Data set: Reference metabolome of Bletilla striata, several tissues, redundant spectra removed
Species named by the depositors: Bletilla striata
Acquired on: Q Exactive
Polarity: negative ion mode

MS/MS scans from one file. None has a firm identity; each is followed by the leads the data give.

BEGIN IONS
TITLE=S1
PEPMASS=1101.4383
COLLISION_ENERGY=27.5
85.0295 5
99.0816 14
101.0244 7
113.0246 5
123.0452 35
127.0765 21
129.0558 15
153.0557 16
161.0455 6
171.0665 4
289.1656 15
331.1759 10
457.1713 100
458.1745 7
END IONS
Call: Low-mass fragments fit 153.0557 C8H9O3-, 129.0558 C6H9O3-, 127.0765 C7H11O2-, 123.0452 C7H7O2-, 101.0244 C4H5O3-, 99.0816 C6H11O-, 85.0295 C4H5O2-. Formula: undetermined. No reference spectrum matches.

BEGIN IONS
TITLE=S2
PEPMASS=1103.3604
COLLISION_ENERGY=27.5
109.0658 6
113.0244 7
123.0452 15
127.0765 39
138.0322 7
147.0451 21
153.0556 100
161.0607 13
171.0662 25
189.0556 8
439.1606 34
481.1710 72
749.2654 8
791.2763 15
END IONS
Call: Ion formula probably C52H63O26-. Estimated probability 0.59.
Peak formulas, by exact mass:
  m/z 109.0658 C7H9O-
  m/z 113.0244 C5H5O3-
  m/z 123.0452 C7H7O2-
  m/z 127.0765 C7H11O2-
  m/z 147.0451 C9H7O2-
  m/z 153.0556 C8H9O3-
  m/z 161.0607 C10H9O2-
  m/z 171.0662 C8H11O4-
  m/z 189.0556 C11H9O3-

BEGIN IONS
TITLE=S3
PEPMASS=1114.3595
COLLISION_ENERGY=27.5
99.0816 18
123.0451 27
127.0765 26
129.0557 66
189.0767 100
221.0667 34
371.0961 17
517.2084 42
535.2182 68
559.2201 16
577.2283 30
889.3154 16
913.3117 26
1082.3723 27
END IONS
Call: Low-mass fragments fit 129.0557 C6H9O3-, 127.0765 C7H11O2-, 123.0451 C7H7O2-, 99.0816 C6H11O-. Formula: undetermined. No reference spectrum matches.

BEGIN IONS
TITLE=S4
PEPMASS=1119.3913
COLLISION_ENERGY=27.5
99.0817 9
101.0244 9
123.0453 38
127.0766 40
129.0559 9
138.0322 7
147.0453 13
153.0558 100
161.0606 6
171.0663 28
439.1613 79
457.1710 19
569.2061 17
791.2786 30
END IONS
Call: Ion formula probably C53H67O26-. Estimated probability 0.58.
Peak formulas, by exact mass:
  m/z 99.0817 C6H11O-
  m/z 101.0244 C4H5O3-
  m/z 123.0453 C7H7O2-
  m/z 127.0766 C7H11O2-
  m/z 129.0559 C6H9O3-
  m/z 147.0453 C9H7O2-
  m/z 153.0558 C8H9O3-
  m/z 161.0606 C10H9O2-
  m/z 171.0663 C8H11O4-
  m/z 439.1613 C21H27O10-
  m/z 791.2786 C38H47O18-

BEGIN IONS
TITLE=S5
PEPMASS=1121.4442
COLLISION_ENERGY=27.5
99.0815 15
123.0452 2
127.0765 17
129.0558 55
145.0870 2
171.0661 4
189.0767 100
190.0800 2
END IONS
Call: Low-mass fragments fit 129.0558 C6H9O3-, 127.0765 C7H11O2-, 99.0815 C6H11O-. Formula: undetermined. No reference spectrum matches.

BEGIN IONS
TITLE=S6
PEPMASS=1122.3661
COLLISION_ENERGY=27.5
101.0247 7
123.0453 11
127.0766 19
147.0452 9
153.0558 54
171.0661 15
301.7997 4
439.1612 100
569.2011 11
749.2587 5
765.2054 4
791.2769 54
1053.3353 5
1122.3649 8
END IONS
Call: Low-mass fragments fit 153.0558 C8H9O3-, 127.0766 C7H11O2-, 123.0453 C7H7O2-, 101.0247 C4H5O3-. Formula: undetermined. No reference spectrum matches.

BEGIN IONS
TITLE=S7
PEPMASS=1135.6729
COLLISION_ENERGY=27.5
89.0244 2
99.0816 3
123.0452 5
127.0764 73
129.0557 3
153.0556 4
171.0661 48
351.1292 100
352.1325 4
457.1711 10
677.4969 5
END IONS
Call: Low-mass fragments fit 127.0764 C7H11O2-, 123.0452 C7H7O2-. Formula: undetermined. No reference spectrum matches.

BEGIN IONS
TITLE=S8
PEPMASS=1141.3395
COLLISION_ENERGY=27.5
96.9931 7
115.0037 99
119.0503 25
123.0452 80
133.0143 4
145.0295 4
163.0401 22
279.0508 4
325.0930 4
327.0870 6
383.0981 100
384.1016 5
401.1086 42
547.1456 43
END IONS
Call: Low-mass fragments fit 123.0452 C7H7O2-, 119.0503 C8H7O-, 115.0037 C4H3O4-. Formula: undetermined. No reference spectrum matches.

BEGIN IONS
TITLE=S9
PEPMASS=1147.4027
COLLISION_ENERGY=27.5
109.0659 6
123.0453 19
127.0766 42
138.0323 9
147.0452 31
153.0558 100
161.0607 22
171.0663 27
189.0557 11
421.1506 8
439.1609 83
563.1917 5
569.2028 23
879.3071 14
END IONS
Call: Ion C58H67O24-, likely [M-H]- of C58H68O24; structure open. Class: Organooxygen compounds. Estimated probability 0.83.
Peak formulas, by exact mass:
  m/z 109.0659 C7H9O-
  m/z 123.0453 C7H7O2-
  m/z 127.0766 C7H11O2-
  m/z 147.0452 C9H7O2-
  m/z 153.0558 C8H9O3-
  m/z 161.0607 C10H9O2-
  m/z 171.0663 C8H11O4-
  m/z 189.0557 C11H9O3-
  m/z 421.1506 C21H25O9-

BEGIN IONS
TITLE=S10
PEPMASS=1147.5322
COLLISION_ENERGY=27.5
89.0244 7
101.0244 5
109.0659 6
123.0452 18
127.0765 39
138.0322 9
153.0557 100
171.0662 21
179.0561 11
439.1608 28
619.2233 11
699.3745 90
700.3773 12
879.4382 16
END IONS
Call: Low-mass fragments fit 153.0557 C8H9O3-, 127.0765 C7H11O2-, 123.0452 C7H7O2-, 109.0659 C7H9O-, 89.0244 C3H5O3-. Formula: undetermined. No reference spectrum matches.

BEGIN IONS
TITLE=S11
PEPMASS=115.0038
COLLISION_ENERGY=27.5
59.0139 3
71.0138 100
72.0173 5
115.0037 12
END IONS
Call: [M-H]- of C4H4O4, probably Fumaric acid, O=C(O)C=CC(=O)O. Estimated probability 0.81.
Peak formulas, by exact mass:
  m/z 71.0138 C3H3O2- (CO2 lost)
  m/z 115.0037 precursor
Candidates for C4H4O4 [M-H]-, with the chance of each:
  Fumaric acid, O=C(O)C=CC(=O)O, p=0.81
  none of these, p=0.19

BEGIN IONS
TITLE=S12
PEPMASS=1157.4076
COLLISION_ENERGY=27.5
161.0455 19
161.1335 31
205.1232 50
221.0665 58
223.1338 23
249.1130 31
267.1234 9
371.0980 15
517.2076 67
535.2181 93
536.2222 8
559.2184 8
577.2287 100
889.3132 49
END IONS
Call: Formula: undetermined. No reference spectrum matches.

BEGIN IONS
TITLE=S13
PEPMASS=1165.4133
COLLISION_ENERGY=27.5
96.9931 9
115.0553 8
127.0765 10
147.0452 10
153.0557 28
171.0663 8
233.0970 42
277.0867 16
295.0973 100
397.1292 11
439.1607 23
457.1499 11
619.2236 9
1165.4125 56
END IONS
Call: Low-mass fragments fit 153.0557 C8H9O3-, 127.0765 C7H11O2-, 115.0553 C9H7-. Formula: undetermined. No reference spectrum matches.

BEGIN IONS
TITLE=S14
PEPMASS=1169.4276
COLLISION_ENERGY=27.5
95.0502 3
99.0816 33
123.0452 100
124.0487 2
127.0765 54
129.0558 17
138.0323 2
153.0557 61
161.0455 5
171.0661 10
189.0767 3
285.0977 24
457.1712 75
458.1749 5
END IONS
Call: Low-mass fragments fit 129.0558 C6H9O3-, 127.0765 C7H11O2-, 123.0452 C7H7O2-, 99.0816 C6H11O-. Formula: undetermined. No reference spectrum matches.

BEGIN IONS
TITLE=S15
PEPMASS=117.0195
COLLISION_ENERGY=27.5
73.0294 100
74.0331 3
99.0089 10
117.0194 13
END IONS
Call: [M-H]- of C4H6O4, probably Succinic acid, O=C(O)CCC(=O)O. Estimated probability 0.73.
Peak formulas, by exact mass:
  m/z 73.0294 C3H5O2- (CO2 lost)
  m/z 99.0089 C4H3O3- (H2O lost)
  m/z 117.0194 precursor
Candidates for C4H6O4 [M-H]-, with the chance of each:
  Succinic acid, O=C(O)CCC(=O)O, p=0.73
  none of these, p=0.27

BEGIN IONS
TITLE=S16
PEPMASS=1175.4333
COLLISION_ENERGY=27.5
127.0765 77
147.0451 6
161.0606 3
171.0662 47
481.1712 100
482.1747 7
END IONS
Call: Ion formula probably C60H71O24-. Estimated probability 0.58.
Peak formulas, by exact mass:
  m/z 127.0765 C7H11O2-
  m/z 147.0451 C9H7O2-
  m/z 171.0662 C8H11O4-

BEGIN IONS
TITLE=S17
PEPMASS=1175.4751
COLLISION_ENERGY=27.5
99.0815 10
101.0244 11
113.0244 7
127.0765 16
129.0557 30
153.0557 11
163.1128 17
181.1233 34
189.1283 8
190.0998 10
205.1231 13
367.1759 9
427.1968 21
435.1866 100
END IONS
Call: Low-mass fragments fit 129.0557 C6H9O3-, 127.0765 C7H11O2-, 113.0244 C5H5O3-, 101.0244 C4H5O3-, 99.0815 C6H11O-. Formula: undetermined. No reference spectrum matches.

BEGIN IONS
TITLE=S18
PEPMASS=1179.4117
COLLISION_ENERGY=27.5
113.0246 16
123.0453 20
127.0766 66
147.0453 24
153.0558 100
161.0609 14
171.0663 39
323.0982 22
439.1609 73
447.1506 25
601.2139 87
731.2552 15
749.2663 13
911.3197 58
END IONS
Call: Low-mass fragments fit 153.0558 C8H9O3-, 127.0766 C7H11O2-, 123.0453 C7H7O2-, 113.0246 C5H5O3-. Formula: undetermined. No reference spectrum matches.

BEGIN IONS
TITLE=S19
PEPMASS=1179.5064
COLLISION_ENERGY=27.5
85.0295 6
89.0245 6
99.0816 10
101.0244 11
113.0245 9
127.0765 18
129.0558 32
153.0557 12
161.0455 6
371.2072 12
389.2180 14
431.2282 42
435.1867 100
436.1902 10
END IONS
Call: Low-mass fragments fit 129.0558 C6H9O3-, 127.0765 C7H11O2-, 113.0245 C5H5O3-, 101.0244 C4H5O3-, 99.0816 C6H11O-, 89.0245 C3H5O3-, 85.0295 C4H5O2-. Formula: undetermined. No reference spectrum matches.

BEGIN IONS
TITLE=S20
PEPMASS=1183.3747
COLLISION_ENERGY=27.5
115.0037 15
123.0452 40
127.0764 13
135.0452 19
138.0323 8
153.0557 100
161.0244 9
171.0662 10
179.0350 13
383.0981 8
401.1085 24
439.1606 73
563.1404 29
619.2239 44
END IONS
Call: Low-mass fragments fit 153.0557 C8H9O3-, 127.0764 C7H11O2-, 123.0452 C7H7O2-, 115.0037 C4H3O4-. Formula: undetermined. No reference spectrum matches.

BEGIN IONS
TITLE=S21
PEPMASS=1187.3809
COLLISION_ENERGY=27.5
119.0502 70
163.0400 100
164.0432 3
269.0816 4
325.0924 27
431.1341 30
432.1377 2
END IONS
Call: Ion formula probably C56H67O28-. Estimated probability 0.51.
Peak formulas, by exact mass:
  m/z 119.0502 C8H7O-
  m/z 163.0400 C9H7O3-

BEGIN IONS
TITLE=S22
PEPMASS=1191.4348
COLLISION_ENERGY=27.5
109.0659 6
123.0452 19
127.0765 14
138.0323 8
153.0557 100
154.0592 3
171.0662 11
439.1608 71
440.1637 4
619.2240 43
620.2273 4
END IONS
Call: Low-mass fragments fit 153.0557 C8H9O3-, 127.0765 C7H11O2-, 123.0452 C7H7O2-, 109.0659 C7H9O-. Formula: undetermined. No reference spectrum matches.

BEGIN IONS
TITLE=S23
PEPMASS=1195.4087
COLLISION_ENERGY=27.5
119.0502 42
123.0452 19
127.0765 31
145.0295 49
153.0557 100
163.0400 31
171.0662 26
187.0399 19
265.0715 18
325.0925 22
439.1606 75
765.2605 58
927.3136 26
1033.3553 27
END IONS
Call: Tentatively CC(C)CC(CC(=O)OCc1ccc(OC2OC(CO)C(O)C(O)C2O)cc1)(OC1OC(CO)C(O)C(O)C1OC(=O)C=Cc1ccc(OC2OC(CO)C(O)C(O)C2O)cc1)C(=O)OCc1ccc(OC2OC(CO)C(O)C(O)C2O)cc1 or a related isomer (C55H72O29, [M-H]-). Class: Organooxygen compounds. Estimated probability 0.52.
Peak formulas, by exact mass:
  m/z 119.0502 C8H7O-
  m/z 123.0452 C7H7O2-
  m/z 127.0765 C7H11O2-
  m/z 145.0295 C9H5O2-
  m/z 153.0557 C8H9O3-
  m/z 163.0400 C9H7O3-
  m/z 171.0662 C8H11O4-
  m/z 187.0399 C11H7O3-
Candidates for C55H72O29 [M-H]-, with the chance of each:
  CC(C)CC(CC(=O)OCc1ccc(OC2OC(CO)C(O)C(O)C2O)cc1)(OC1OC(CO)C(O)C(O)C1OC(=O)C=Cc1ccc(OC2OC(CO)C(O)C(O)C2O)cc1)C(=O)OCc1ccc(OC2OC(CO)C(O)C(O)C2O)cc1, p=0.32
  CC(C)CC(CC(=O)OCc1ccc(OC2OC(CO)C(O)C(OC3OC(CO)C(O)C(O)C3O)C2O)cc1)(OC1OC(COC(=O)C=Cc2ccc(O)cc2)C(O)C(O)C1O)C(=O)OCc1ccc(OC2OC(CO)C(O)C(O)C2O)cc1 (in silico), p=0.03
  none of these, p=0.65

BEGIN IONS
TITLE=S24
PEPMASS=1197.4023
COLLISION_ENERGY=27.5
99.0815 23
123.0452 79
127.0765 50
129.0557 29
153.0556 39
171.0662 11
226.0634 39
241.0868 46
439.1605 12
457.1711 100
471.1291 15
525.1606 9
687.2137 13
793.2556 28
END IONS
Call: Low-mass fragments fit 129.0557 C6H9O3-, 127.0765 C7H11O2-, 123.0452 C7H7O2-, 99.0815 C6H11O-. Formula: undetermined. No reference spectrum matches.

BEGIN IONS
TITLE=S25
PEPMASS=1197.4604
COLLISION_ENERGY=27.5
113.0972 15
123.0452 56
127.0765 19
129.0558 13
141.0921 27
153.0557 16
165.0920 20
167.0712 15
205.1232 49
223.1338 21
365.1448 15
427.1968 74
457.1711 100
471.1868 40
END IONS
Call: Low-mass fragments fit 153.0557 C8H9O3-, 141.0921 C8H13O2-, 129.0558 C6H9O3-, 127.0765 C7H11O2-, 123.0452 C7H7O2-, 113.0972 C7H13O-. Formula: undetermined. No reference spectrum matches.

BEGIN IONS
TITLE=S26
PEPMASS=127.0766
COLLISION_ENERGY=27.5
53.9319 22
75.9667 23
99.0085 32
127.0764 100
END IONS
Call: Composition C7H11O2-; not identified further.

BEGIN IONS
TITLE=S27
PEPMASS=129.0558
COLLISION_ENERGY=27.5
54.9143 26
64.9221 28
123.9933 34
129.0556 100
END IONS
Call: Ion C6H9O3-, likely [M-H]- of C6H10O3; structure open.

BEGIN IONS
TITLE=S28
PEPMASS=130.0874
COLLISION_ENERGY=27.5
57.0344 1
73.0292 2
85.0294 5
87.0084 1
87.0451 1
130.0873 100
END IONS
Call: Ion C6H12NO2-, likely [M-H]- of C6H13NO2; structure open. Estimated probability 0.89.
Peak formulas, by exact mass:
  m/z 57.0344 C3H5O- (C3H7NO lost)
  m/z 73.0292 C3H5O2- (C3H7N lost)
  m/z 85.0294 C4H5O2- (C2H7N lost)
  m/z 87.0451 C4H7O2- (C2H5N lost)
  m/z 130.0873 precursor

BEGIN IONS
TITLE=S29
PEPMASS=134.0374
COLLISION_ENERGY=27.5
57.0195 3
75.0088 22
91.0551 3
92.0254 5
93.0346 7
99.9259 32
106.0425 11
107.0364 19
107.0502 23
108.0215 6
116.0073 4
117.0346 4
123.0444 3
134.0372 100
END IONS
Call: Mass differences fit CO to 106.0425. Low-mass fragments fit 117.0346 C8H5O-, 93.0346 C6H5O-, 92.0254 C4H2N3-. Formula: undetermined. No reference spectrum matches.
